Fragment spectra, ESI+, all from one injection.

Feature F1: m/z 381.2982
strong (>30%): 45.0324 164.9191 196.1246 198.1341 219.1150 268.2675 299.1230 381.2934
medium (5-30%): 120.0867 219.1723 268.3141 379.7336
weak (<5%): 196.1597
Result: Composition C21H42NaO4+; not identified further. Another ion of the same compound would help confirm this. Much of the strong signal is not assigned to this ion. Observed at 322 s.

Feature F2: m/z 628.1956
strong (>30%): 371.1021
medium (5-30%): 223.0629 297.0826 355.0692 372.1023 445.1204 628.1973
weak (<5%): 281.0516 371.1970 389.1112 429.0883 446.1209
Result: Reads as siloxane background ion. Observed at 362 s.

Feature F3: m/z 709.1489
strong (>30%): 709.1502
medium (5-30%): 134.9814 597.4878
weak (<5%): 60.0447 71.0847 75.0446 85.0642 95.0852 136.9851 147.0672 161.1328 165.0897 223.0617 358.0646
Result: Small ions: 161.1328 C12H17+, 95.0852 C7H11+, 75.0446 C3H7O2+, 71.0847 C5H11+, 60.0447 C2H6NO+. Observed at 329 s.

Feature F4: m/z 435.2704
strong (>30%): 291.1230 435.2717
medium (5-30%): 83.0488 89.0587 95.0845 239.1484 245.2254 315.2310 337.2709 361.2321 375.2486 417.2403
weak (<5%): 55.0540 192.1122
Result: C23H40NaO6+; most likely C23H40O6 as [M+Na]+. No structure assigned. This scan alone may not settle the call. Observed at 313 s.
Peak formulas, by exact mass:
55.0540 C4H7+
83.0488 C5H7O+
95.0845 C7H11+
239.1484 C10H23O6+
245.2254 C18H29+
315.2310 C21H31O2+
361.2321 C20H34NaO4+ (C3H6O2 lost)
375.2486 C21H36NaO4+ (C2H4O2 lost)
435.2717 C23H40NaO6+ precursor

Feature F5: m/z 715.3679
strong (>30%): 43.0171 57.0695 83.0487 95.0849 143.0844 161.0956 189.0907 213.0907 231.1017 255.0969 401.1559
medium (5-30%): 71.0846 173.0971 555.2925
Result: Tentative composition C37H56NaO12+. This scan alone may not settle the call. Observed at 307 s.
Peak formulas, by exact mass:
43.0171 C2H3O+
57.0695 C4H9+
71.0846 C5H11+
83.0487 C5H7O+
95.0849 C7H11+
143.0844 C11H11+
161.0956 C11H13O+
189.0907 C12H13O2+
213.0907 C14H13O2+
231.1017 C14H15O3+
255.0969 C14H16NaO3+

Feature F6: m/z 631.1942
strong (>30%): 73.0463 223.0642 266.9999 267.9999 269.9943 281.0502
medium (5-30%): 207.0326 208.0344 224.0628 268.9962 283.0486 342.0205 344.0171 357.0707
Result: Reads as siloxane background ion. Observed at 361 s.

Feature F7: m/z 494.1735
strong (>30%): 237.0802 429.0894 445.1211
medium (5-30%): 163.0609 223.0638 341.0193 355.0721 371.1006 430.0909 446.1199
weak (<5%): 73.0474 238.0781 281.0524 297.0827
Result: Reads as siloxane background ion. This scan alone may not settle the call. Observed at 337 s.

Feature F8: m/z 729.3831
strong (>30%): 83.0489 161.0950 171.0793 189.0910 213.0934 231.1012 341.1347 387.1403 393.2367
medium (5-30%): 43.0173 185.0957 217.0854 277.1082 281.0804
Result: Tentative composition C40H57O12+. Observed at 330 s.
Peak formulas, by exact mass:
43.0173 C2H3O+
83.0489 C5H7O+
161.0950 C11H13O+
171.0793 C12H11O+
185.0957 C13H13O+
189.0910 C12H13O2+
217.0854 C13H13O3+
231.1012 C14H15O3+
281.0804 C17H13O4+
387.1403 C21H23O7+

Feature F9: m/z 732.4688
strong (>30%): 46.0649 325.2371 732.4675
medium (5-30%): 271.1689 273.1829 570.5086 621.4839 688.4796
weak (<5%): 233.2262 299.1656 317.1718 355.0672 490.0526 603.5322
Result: Mass differences fit CO2 to 688.4796. Small ions: 46.0649 C2H8N+. Observed at 355 s.

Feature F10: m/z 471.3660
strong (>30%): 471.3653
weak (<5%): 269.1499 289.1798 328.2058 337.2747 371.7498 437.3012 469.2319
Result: Tentative composition C27H51O6+. Observed at 308 s.

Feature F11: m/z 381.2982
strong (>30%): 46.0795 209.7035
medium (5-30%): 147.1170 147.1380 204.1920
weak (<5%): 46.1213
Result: Composition C21H42NaO4+; not identified further. Another ion of the same compound would help confirm this. Much of the strong signal is not assigned to this ion. Observed at 319 s.

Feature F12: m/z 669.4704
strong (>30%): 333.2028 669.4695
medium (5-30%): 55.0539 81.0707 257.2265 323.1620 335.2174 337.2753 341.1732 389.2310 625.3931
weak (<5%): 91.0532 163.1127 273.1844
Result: Small ions: 91.0532 C7H7+, 55.0539 C4H7+. Observed at 365 s.

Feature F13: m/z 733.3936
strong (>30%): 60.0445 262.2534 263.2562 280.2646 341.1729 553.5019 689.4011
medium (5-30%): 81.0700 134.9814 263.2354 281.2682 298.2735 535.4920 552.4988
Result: Mass differences fit CO2 to 689.4011. Small ions: 81.0700 C6H9+, 60.0445 C2H6NO+. Observed at 342 s.

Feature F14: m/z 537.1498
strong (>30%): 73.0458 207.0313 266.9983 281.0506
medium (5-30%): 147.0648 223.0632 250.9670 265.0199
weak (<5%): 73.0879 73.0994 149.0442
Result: Reads as siloxane background ion. Observed at 315 s.

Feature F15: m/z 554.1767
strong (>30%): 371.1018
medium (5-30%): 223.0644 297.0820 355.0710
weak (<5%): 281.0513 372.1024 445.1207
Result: Reads as siloxane background ion. Observed at 314 s.

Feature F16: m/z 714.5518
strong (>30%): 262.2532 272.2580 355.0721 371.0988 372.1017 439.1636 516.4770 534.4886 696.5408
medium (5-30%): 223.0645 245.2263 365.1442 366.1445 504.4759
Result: Mass differences fit H2O to 696.5408, C6H12O6 to 534.4886. Observed at 373 s.

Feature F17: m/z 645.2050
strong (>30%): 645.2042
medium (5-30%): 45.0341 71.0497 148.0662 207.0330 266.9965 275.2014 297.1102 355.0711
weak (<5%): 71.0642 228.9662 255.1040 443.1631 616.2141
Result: Small ions: 71.0497 C4H7O+, 45.0341 C2H5O+. Observed at 340 s.

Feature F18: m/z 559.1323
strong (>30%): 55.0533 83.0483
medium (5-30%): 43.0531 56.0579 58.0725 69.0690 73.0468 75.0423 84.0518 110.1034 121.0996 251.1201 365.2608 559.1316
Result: Small ions: 69.0690 C5H9+, 55.0533 C4H7+, 43.0531 C3H7+. Observed at 313 s.

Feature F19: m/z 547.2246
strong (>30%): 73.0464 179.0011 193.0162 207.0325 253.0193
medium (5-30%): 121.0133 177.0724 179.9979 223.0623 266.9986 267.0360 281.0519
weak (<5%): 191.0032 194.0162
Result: Reads as siloxane background ion. Observed at 370 s.

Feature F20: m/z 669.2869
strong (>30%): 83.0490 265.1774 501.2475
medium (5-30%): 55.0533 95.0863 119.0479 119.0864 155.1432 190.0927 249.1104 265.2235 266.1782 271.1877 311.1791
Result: Small ions: 155.1432 C10H19O+, 95.0863 C7H11+, 55.0533 C4H7+. Observed at 308 s.

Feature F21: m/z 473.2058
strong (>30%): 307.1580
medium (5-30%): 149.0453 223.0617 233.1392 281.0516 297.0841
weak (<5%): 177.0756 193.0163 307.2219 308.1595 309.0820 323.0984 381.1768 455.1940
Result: Candidate ion formulas, none certain: C20H33N4O7S+, score 0.13. Observed at 332 s.

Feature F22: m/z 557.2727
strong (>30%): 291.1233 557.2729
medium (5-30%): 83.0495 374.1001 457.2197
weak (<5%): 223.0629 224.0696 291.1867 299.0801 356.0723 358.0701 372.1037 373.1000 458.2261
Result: C29H42NaO9+; most likely C29H42O9 as [M+Na]+. No structure assigned. Observed at 314 s.
Peak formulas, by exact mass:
83.0495 C5H7O+
291.1233 C16H19O5+
557.2729 C29H42NaO9+ precursor

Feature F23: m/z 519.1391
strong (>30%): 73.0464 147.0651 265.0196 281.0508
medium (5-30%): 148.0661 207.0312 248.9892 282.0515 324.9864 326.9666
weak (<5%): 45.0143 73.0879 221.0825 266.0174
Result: Reads as siloxane background ion. Observed at 319 s.

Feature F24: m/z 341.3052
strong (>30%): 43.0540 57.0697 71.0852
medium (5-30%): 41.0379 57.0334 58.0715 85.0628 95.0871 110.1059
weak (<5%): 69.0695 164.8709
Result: C21H41O3+; most likely C21H40O3 as [M+H]+. No structure assigned. Observed at 311 s.
Peak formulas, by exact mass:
41.0379 C3H5+
43.0540 C3H7+
57.0334 C3H5O+
57.0697 C4H9+
71.0852 C5H11+
Candidates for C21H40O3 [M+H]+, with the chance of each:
Glycidyl stearate, CCCCCCCCCCCCCCCCCC(=O)OCC1CO1: 33%
oxiran-2-ylmethyl 16-methylheptadecanoate, CC(C)CCCCCCCCCCCCCCC(=O)OCC1CO1: 4%
oxiran-2-ylmethyl 2-octyldecanoate, CCCCCCCCC(CCCCCCCC)C(=O)OCC1CO1: 4%
other: 59%

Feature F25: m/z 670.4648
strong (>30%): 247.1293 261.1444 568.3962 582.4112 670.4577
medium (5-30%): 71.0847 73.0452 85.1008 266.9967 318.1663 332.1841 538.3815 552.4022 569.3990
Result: Small ions: 85.1008 C6H13+, 71.0847 C5H11+. Observed at 327 s.

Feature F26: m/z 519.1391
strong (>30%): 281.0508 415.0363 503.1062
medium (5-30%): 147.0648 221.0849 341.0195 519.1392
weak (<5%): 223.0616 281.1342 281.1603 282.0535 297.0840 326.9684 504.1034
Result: Reads as siloxane background ion. Observed at 377 s.

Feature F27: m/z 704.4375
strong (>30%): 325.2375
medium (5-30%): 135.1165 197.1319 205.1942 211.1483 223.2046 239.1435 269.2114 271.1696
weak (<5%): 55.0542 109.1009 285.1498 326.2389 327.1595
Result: Candidate ion formulas, none certain: C39H62NO10+, score 0.30. Small ions: 135.1165 C10H15+. Observed at 353 s.

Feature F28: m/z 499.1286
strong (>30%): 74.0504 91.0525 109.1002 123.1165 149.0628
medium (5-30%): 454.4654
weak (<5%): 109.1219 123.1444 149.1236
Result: Small ions: 123.1165 C9H15+, 109.1002 C8H13+. Observed at 336 s.

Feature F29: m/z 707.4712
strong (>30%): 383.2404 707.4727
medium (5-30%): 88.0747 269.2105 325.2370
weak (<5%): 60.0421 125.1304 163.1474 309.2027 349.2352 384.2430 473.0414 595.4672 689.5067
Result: Tentative composition C38H68NaO10+. Another ion of the same compound would help confirm this. Observed at 368 s.
Peak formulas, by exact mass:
163.1474 C12H19+
269.2105 C16H29O3+
325.2370 C19H33O4+
595.4672 C37H64NaO4+
707.4727 C38H68NaO10+ precursor

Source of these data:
Organism or sample type: Thapsia garganica
Preparation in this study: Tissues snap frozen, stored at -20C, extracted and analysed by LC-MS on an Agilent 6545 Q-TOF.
Data set: Thapsia Chemical Defense
